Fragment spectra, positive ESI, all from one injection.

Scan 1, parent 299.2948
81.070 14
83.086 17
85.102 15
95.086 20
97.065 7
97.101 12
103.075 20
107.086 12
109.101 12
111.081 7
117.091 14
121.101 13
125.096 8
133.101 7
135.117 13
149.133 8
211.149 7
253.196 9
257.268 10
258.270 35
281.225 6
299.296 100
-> The ion is C19H39O2+. Class: Fatty Acyls. Estimated probability 1.00. RT = 11.7 min

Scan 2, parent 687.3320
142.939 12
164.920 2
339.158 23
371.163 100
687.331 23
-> Tentative formulas, best first: C44H47O7+ (72% of fragment height). If right, neutral C44H46O7, [M+H]+. RT = 12.5 min

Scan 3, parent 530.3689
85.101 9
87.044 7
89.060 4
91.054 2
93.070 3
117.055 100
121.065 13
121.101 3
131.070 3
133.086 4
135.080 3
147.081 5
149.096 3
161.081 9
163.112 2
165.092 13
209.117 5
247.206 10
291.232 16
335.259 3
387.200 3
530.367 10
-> Tentatively CCCCCCCCCc1ccc(OCCOCCOCCOCCOCCOCC(=O)OC)cc1 or a related isomer (C28H48O8, [M+NH4]+). Estimated probability 0.52. RT = 11.3 min.
Chance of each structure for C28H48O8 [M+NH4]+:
  CCCCCCCCCc1ccc(OCCOCCOCCOCCOCCOCC(=O)OC)cc1 27%
  CCCCCCC(C)(C)c1ccc(OCCOCCOCCOCCOCCOCC(=O)OC)cc1 (in silico) 9%
  other 64%

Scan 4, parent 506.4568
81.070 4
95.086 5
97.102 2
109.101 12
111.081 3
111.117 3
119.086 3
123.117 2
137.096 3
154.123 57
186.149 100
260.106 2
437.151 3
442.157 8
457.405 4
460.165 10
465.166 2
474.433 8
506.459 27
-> C32H60NO3+; most likely C32H59NO3 as [M+H]+. No structure assigned. Estimated probability 0.90. RT = 12.6 min.
Chance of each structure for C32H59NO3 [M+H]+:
  CCCCCCCCC=CCCCCCCCCCCCC(=O)NCC1(CC(=O)OC)CCCCC1 (in silico) 20%
  other 80%

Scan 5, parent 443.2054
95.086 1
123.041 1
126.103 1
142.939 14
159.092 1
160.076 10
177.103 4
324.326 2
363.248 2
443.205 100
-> Precursor loses SO3 to 363.248. Low-mass fragments fit 159.092 C10H11N2+, 126.103 C6H12N3+. RT = 12.5 min

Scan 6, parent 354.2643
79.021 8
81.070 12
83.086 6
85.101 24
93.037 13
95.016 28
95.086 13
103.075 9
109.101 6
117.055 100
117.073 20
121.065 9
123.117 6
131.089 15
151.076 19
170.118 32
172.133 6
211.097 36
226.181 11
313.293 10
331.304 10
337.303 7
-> Low-mass fragments fit 170.118 C9H16NO2+, 151.076 C9H11O2+, 121.065 C8H9O+, 117.055 C5H9O3+, 103.075 C5H11O2+, 95.086 C7H11+, 85.101 C6H13+, 81.070 C6H9+. Tentative formulas, best first: C20H36NO4+ (64% of fragment height). RT = 11.4 min

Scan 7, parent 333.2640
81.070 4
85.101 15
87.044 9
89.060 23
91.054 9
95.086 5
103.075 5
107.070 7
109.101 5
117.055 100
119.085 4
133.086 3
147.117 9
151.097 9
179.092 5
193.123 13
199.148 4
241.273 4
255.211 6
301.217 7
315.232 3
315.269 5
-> C18H37O5+; most likely C18H36O5 as [M+H]+. No structure assigned. Estimated probability 0.87. RT = 11.4 min

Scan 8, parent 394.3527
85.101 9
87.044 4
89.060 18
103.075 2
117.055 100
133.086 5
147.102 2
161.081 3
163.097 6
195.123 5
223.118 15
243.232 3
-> C21H48NO5+; most likely C21H44O5 as [M+NH4]+. No structure assigned. Class: Organooxygen compounds. A better scan would help confirm this. Estimated probability 0.88. RT = 11.4 min.
Chance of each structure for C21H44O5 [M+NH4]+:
  2-[2-[2-(2-tridecoxyethoxy)ethoxy]ethoxy]ethanol, CCCCCCCCCCCCCOCCOCCOCCOCCO 10%
  2-[2-[2-(2-tridecan-7-yloxyethoxy)ethoxy]ethoxy]ethanol, CCCCCCC(CCCCCC)OCCOCCOCCOCCO 5%
  CCCCCCCCCCCC(C)OCCOCCOCCOCCO (in silico) 4%
  other 81%

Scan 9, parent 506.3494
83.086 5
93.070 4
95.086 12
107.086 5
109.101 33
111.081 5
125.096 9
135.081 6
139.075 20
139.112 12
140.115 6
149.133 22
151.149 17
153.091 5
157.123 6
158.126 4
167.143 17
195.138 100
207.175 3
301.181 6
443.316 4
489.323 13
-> Precursor loses NH3 to 489.323. C29H48NO6+; most likely C29H44O6 as [M+NH4]+. No structure assigned. Estimated probability 0.85. RT = 11.6 min

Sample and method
Source given for the study: environmental samples
MS platform: Q Exactive
Study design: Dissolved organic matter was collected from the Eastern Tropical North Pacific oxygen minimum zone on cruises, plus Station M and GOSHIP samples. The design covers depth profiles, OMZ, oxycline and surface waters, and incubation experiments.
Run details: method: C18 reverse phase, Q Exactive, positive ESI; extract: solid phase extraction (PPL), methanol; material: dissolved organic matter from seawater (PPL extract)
Study: Lab ETNP 2017 and 2018
